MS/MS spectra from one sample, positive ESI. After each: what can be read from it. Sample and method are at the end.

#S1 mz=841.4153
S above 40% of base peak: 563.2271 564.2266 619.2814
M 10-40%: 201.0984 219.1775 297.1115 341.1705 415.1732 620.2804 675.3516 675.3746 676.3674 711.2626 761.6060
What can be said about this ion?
Best ion formula, uncertain: C49H61O12+. This scan alone may not settle the call. Much of the strong signal is not assigned to this ion. tR 647 s.

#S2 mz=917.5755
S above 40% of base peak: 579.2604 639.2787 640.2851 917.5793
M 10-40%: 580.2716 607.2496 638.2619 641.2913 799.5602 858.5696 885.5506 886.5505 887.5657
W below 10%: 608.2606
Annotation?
Mass differences fit CH2O to 887.5657, CH4O to 885.5506. Formula: undetermined. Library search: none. tR 678 s.

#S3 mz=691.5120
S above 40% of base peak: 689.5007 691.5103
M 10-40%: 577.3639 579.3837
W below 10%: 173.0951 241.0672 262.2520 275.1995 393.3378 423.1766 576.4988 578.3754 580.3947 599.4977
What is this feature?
Best ion formula, uncertain: C39H72NaO8+. This ion alone may not settle the call. tR 659 s.

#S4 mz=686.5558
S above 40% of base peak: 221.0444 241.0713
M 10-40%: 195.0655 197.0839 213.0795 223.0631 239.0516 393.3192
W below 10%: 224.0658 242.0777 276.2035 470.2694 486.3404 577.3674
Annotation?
Best ion formula, uncertain: C39H76NO8+. This scan alone may not settle the call. tR 659 s.
Peak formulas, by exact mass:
- 195.0655 C10H11O4+
- 197.0839 C13H11NO+•
- 221.0444 C11H9O5+
- 241.0713 C11H13O6+
- 393.3192 C21H45O6+
- 486.3404 C26H48NO7+

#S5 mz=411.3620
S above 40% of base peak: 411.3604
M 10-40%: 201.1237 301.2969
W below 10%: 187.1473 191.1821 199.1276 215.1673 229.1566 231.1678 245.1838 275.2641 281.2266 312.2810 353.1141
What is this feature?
Composition C29H47O+; not identified further. This scan alone may not settle the call. tR 633 s.

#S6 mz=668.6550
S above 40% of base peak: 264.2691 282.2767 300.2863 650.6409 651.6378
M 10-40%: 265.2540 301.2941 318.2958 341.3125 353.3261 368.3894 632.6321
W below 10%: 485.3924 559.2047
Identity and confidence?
Composition C42H86NO4+; not identified further. This scan alone may not settle the call. tR 634 s.

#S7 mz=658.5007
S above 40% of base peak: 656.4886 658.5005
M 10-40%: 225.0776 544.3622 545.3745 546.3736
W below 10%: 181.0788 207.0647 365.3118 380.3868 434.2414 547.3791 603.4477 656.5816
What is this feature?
Best ion formula, uncertain: C38H69NNaO6+. This ion alone may not settle the call. tR 628 s.

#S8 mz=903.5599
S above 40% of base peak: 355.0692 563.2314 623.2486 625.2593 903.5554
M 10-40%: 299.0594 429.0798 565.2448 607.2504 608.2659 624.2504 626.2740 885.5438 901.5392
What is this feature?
Best ion formula, uncertain: C55H75N4O7+. This scan alone may not settle the call. tR 689 s.
Peak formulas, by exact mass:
- 355.0692 C18H13NO7+•
- 563.2314 C35H33NO6+•
- 565.2448 C33H33N4O5+
- 608.2659 C37H38NO7+
- 623.2486 C35H35N4O7+
- 626.2740 C35H38N4O7+•
- 903.5554 precursor

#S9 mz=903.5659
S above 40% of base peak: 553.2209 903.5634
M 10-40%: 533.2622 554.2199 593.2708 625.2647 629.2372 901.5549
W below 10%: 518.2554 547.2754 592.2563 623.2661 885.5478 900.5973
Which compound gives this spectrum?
Ion C55H75N4O7+, likely [M+H]+ of C55H74N4O7; structure open. This scan alone may not settle the call. tR 626 s.
Peak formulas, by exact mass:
- 533.2622 C31H37N2O6+
- 553.2209 C34H33O7+
- 625.2647 C35H37N4O7+
- 885.5478 C55H73N4O6+ loss of H2O
- 903.5634 precursor

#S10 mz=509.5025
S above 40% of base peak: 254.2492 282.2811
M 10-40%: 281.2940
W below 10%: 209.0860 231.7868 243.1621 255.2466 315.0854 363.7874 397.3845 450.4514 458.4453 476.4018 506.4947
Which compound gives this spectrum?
Composition C32H65N2O2+; not identified further. This scan alone may not settle the call. tR 637 s.

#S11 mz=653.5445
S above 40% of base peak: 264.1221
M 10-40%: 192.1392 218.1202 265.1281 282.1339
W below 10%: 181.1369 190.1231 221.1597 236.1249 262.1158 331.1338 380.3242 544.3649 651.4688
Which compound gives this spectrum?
Best ion formula, uncertain: C38H73N2O6+. This ion alone may not settle the call. tR 633 s.
Peak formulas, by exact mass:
- 190.1231 C12H16NO+
- 264.1221 C14H18NO4+
- 282.1339 C14H20NO5+

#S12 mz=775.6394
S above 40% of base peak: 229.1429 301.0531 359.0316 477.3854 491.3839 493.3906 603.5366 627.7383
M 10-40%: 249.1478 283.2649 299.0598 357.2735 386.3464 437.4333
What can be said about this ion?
Best ion formula, uncertain: C48H87O7+. This ion alone may not settle the call. Much of the strong signal is not assigned to this ion. tR 620 s.

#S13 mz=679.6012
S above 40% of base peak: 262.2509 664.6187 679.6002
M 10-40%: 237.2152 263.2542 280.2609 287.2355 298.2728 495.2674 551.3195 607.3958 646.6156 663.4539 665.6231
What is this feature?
Best ion formula, uncertain: C46H79O3+. This scan alone may not settle the call. Much of the strong signal is not assigned to this ion. tR 635 s.

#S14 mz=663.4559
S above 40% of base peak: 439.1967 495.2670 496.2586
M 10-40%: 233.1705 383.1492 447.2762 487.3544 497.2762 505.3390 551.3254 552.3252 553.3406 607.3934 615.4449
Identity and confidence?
Best ion formula, uncertain: C42H64O4P+. tR 679 s.

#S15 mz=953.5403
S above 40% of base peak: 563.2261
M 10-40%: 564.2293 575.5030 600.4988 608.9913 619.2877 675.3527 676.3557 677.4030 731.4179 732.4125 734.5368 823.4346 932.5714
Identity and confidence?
Best ion formula, uncertain: C56H74N4NaO8+. This ion alone may not settle the call. tR 648 s.
Peak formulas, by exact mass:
- 600.4988 C38H66NO4+
- 619.2877 C35H40N4NaO5+
- 732.4125 C47H55N3NaO3+

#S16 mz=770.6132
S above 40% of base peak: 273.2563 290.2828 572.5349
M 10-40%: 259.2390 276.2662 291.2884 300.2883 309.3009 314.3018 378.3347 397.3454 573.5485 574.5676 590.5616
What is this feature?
Best ion formula, uncertain: C44H84NO9+. tR 631 s.
Peak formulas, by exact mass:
- 273.2563 C20H33+
- 290.2828 C20H36N+
- 300.2883 C18H38NO2+
- 378.3347 C24H44NO2+
- 397.3454 C28H45O+
- 573.5485 C38H71NO2+•

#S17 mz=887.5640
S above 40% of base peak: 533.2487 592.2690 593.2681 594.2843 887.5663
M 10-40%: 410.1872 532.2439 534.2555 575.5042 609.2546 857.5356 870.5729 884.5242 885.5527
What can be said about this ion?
Composition C55H75N4O6+; not identified further. This scan alone may not settle the call. tR 668 s.

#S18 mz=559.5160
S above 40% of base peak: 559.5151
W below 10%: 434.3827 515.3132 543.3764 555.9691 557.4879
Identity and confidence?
Composition C34H68N2NaO2+; not identified further. This ion alone may not settle the call. tR 685 s.

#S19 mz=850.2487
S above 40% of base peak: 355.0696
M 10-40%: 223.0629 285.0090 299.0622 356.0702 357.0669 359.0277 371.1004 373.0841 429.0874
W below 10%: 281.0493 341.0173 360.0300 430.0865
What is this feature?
Likely siloxane background ion. tR 628 s.

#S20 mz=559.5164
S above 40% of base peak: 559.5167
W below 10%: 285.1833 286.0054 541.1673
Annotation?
Composition C34H68N2NaO2+; not identified further. This ion alone may not settle the call. tR 683 s.

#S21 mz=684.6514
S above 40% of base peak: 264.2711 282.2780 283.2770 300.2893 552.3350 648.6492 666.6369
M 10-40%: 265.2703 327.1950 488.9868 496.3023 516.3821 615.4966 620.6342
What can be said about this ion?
Best ion formula, uncertain: C42H86NO5+. Much of the strong signal is not assigned to this ion. tR 695 s.

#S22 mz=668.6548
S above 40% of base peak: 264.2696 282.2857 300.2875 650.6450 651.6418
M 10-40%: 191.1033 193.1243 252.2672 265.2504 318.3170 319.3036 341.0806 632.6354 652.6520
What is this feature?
Composition C42H86NO4+; not identified further. tR 630 s.

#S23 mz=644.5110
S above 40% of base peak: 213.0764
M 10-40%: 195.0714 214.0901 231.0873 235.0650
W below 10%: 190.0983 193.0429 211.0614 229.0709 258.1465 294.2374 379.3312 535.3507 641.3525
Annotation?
Best ion formula, uncertain: C36H70NO8+. This scan alone may not settle the call. tR 621 s.
Peak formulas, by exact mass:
- 213.0764 C10H13O5+
- 229.0709 C10H13O6+

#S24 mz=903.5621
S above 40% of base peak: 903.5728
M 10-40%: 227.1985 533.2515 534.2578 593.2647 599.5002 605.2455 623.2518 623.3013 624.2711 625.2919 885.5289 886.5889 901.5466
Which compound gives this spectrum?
Best ion formula, uncertain: C55H75N4O7+. This spectrum alone may not be enough to confirm it. tR 615 s.
Peak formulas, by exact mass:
- 534.2578 C30H36N3O6+
- 593.2647 C36H37N2O6+
- 623.2518 C35H35N4O7+
- 623.3013 C39H43O7+
- 624.2711 C36H38N3O7+
- 625.2919 C37H41N2O7+
- 885.5289 C55H71N3O7+•
- 903.5728 precursor

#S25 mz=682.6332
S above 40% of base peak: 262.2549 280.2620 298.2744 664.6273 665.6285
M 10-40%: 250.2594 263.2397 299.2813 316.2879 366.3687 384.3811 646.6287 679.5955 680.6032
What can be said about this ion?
Ion C42H84NO5+, likely [M+H]+ of C42H83NO5; structure open. tR 632 s.

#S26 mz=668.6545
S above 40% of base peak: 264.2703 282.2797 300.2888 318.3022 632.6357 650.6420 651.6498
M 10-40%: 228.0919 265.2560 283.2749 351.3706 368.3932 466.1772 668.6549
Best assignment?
Composition C42H86NO4+; not identified further. This scan alone may not settle the call. tR 634 s.

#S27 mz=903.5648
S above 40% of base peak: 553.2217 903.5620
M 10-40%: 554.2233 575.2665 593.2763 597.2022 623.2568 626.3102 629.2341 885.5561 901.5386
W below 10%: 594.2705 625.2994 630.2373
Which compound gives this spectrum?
Ion C55H75N4O7+, likely [M+H]+ of C55H74N4O7; structure open. Class: Tetrapyrroles and derivatives. This scan alone may not settle the call. tR 626 s.
Peak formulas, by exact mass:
- 553.2217 C34H33O7+
- 575.2665 C35H35N4O4+
- 593.2763 C35H37N4O5+
- 625.2994 C36H41N4O6+
- 626.3102 C38H44NO7+
- 903.5620 precursor

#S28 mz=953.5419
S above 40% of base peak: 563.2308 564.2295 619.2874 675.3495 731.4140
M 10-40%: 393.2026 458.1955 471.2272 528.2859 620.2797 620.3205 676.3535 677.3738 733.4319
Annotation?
Best ion formula, uncertain: C56H74N4NaO8+. This ion alone may not settle the call. tR 646 s.
Peak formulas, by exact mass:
- 564.2295 C28H35N3NaO8+
- 619.2874 C35H40N4NaO5+
- 620.2797 C31H41N4NaO8+•
- 675.3495 C39H48N4NaO5+

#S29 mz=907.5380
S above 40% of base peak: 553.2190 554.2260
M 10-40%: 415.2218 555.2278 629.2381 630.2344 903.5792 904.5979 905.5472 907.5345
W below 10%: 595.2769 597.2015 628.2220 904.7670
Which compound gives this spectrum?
Best ion formula, uncertain: C55H72N4NaO6+. This scan alone may not settle the call. tR 624 s.
Peak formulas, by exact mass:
- 553.2190 C33H30N4NaO3+
- 597.2015 C35H30N2NaO6+
- 907.5345 precursor

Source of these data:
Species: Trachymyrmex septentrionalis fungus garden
Acquired on: maXis
Material: fungus garden
Extract: dichloromethane/methanol
Method: C18 reversed phase, ESI, maXis Q-TOF
Project: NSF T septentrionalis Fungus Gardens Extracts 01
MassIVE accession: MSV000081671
